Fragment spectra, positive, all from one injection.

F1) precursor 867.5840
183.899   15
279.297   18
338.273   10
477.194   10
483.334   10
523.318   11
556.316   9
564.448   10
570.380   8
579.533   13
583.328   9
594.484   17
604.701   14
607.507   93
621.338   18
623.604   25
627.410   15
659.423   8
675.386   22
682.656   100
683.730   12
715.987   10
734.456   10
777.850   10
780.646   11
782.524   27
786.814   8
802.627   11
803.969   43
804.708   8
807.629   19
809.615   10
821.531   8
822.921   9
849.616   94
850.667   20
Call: Best ion formula, uncertain: C46H84NaO13+. Another ion of the same compound would help confirm this. Some main peaks are unassigned, so the spectrum may be mixed. Retention 48.4 min.

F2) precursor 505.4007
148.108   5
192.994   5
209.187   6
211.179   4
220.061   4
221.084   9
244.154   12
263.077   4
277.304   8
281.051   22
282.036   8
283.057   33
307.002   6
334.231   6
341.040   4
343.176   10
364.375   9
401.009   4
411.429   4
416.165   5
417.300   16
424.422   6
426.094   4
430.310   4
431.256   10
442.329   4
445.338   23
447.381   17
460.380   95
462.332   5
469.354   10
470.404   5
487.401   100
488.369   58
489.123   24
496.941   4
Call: Precursor loses CH3NO to 460.380. Small ions: 148.108 C5H14N3O2+. Formula: undetermined. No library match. Retention 48.7 min.

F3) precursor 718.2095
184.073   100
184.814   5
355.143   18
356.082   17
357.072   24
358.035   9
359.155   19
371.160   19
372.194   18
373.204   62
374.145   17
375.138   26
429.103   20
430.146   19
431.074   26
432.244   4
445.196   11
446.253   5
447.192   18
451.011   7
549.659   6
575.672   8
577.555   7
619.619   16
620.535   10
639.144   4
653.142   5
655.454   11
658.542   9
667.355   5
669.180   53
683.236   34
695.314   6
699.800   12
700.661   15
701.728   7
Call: Candidate ion formulas, none certain: C32H36N3O16+, score 0.08. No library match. Retention 48.3 min.

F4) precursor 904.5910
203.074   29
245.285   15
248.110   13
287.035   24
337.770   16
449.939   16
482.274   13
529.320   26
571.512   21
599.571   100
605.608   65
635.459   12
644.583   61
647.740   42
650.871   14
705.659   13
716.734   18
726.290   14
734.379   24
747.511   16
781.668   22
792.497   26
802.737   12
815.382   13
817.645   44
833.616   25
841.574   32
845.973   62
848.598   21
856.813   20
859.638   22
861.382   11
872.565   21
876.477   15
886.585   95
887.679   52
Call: Precursor loses H2O to 886.585, CH4O to 872.565. Best ion formula, uncertain: C47H87NO13P+. This scan alone may not settle the call. Retention 48.0 min.

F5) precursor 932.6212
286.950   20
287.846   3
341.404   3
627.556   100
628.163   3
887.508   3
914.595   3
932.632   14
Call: A weak lead: PI 40:4, C49H87O13P, [M+NH4]+. Retention 48.7 min.

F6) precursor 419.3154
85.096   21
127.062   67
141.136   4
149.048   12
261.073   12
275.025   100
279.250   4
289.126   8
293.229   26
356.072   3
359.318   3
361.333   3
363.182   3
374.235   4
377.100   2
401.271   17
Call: Composition C26H43O4+; not identified further. This scan alone may not settle the call. Some main peaks are unassigned, so the spectrum may be mixed. Retention 49.0 min.

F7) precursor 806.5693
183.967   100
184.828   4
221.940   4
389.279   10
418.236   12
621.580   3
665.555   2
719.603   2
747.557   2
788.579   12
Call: Best ion formula, uncertain: C46H81NO8P+. Another ion of the same compound would help confirm this. Some main peaks are unassigned, so the spectrum may be mixed. Retention 48.8 min.

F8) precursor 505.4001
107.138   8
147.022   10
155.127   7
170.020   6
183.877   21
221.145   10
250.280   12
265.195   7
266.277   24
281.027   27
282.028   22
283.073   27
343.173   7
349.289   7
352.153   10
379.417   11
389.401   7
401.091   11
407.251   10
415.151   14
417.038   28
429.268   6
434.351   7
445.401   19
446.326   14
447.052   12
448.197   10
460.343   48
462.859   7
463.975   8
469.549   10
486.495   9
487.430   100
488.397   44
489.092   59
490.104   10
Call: Precursor loses C2H7N to 460.343, C3H9N to 446.326. Formula: undetermined. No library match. Retention 50.7 min.

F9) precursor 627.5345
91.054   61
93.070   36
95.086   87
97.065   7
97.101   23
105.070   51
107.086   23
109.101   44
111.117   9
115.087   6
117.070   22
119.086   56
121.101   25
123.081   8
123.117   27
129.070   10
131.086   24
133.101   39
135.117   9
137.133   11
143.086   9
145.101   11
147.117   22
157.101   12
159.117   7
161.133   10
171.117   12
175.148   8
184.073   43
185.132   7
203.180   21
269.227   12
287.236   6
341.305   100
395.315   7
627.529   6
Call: Small ions: 119.086 C9H11+, 95.086 C7H11+, 91.054 C7H7+. Candidate ion formulas, none certain: C41H71O4+, score 0.86. Top candidate: [M+H]+ of C41H70O4. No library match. Retention 51.1 min.

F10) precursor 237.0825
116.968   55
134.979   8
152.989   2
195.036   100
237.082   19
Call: Likely calcium adduct ion: CaC8H21O3S+. Retention 51.8 min.

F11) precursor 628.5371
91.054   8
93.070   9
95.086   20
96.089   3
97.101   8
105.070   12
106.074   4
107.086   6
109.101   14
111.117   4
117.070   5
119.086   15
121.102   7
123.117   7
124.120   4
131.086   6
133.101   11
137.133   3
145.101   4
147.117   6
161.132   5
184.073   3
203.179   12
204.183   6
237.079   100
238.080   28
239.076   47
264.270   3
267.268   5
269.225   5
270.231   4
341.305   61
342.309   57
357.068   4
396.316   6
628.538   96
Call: Small ions: 119.086 C9H11+, 109.101 C8H13+, 95.086 C7H11+. Formula: undetermined. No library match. Retention 50.3 min.

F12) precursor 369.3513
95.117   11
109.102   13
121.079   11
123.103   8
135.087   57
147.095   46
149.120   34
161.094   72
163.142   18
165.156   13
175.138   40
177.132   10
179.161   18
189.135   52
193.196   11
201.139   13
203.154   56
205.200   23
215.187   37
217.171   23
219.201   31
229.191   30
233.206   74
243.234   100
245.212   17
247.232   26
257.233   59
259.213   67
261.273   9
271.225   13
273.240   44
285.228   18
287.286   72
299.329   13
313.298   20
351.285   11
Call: Composition C27H45+; not identified further. This scan alone may not settle the call. Some main peaks are unassigned, so the spectrum may be mixed. Retention 49.4 min.

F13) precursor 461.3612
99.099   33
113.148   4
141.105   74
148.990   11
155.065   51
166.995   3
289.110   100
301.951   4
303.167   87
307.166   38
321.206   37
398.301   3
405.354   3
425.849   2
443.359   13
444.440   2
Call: Best ion formula, uncertain: C29H49O4+. This scan alone may not settle the call. Some main peaks are unassigned, so the spectrum may be mixed. Retention 51.8 min.

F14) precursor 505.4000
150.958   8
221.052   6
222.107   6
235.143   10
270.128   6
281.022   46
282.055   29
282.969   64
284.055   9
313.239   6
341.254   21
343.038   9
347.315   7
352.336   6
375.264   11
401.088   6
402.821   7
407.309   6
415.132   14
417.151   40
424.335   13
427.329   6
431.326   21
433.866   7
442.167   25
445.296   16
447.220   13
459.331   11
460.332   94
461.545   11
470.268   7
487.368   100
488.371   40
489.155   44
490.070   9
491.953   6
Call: Best ion formula, uncertain: C30H53N2O4+. Retention 47.7 min.

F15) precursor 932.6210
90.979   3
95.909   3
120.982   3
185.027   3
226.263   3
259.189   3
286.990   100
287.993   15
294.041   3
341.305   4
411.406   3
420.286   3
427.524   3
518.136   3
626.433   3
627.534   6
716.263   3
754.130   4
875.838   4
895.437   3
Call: Probably PI 40:4, C49H87O13P, as [M+NH4]+. Retention 47.3 min.

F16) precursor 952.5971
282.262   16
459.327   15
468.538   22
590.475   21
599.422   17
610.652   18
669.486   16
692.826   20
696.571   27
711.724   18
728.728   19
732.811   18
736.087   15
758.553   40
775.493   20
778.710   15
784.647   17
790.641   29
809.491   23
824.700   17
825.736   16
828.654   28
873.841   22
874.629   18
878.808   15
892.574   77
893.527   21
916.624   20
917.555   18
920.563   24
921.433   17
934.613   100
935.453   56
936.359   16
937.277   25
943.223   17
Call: Precursor loses HCl to 916.624, C3H9N to 893.527. Formula: undetermined. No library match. Retention 52.3 min.

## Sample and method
Sample origin: Mus musculus
MS platform: LTQ Orbitrap Velos Pro
Sample: method: lipidomics LC-MS/MS positive mode, LTQ Orbitrap Velos Pro; material: lung; time: 1 days
Study: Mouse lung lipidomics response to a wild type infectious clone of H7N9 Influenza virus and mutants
